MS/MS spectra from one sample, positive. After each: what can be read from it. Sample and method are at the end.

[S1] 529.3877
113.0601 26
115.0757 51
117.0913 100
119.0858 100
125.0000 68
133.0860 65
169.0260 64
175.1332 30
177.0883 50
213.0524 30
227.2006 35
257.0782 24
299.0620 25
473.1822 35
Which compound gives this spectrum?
By mass alone: 119.0858 C9H11+, 117.0913 C6H13O2+, 115.0757 C6H11O2+, 113.0601 C6H9O2+. No formula scored well. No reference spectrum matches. Elutes at 36.3 min.

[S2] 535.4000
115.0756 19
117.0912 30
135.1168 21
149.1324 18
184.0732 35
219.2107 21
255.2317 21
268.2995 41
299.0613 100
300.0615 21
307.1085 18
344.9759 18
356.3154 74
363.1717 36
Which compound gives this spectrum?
By mass alone: 149.1324 C11H17+, 135.1168 C10H15+. No formula scored well. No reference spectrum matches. Elutes at 36.3 min.

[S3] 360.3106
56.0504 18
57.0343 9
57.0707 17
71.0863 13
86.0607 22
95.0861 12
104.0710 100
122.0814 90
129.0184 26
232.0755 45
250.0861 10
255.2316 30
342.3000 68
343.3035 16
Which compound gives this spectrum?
By mass alone: 122.0814 C4H12NO3+, 104.0710 C4H10NO2+, 95.0861 C7H11+, 86.0607 C4H8NO+, 71.0863 C5H11+, 57.0707 C4H9+, 57.0343 C3H5O+, 56.0504 C3H6N+. No formula scored well. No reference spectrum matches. Elutes at 36.3 min.

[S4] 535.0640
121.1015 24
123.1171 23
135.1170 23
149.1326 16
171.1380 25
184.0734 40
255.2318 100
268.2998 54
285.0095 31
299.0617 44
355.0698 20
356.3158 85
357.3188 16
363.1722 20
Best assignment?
By mass alone: 149.1326 C11H17+, 135.1170 C10H15+, 123.1171 C9H15+, 121.1015 C9H13+. No formula scored well. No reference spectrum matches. Elutes at 36.3 min.

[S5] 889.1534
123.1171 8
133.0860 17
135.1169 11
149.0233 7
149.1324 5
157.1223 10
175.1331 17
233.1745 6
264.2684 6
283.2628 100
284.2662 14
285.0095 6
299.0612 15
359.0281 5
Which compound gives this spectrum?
By mass alone: 149.1324 C11H17+, 135.1169 C10H15+, 123.1171 C9H15+. No formula scored well. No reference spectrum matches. Elutes at 36.3 min.

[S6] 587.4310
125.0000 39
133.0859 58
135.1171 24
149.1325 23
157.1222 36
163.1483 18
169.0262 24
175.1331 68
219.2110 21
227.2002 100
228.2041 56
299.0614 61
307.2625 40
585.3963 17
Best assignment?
By mass alone: 163.1483 C12H19+, 149.1325 C11H17+, 135.1171 C10H15+. No formula scored well. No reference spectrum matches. Elutes at 36.3 min.

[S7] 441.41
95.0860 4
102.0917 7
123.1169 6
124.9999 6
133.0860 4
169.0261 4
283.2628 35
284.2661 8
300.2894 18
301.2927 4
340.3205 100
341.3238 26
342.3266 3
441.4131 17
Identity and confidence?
By mass alone: 123.1169 C9H15+, 102.0917 C5H12NO+. No formula scored well. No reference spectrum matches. Elutes at 36.3 min.

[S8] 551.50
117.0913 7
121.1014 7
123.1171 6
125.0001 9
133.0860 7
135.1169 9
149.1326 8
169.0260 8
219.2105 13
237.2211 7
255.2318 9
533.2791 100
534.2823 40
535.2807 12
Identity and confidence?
By mass alone: 149.1326 C11H17+, 135.1169 C10H15+, 123.1171 C9H15+, 121.1014 C9H13+, 117.0913 C6H13O2+. No formula scored well. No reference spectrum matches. Elutes at 36.3 min.

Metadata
Species: Theonella swinhoei
MS platform: Q Exactive
Preparation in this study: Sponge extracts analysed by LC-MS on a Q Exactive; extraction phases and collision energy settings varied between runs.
Study: Theonella swinhoei (white chemotype)
Repository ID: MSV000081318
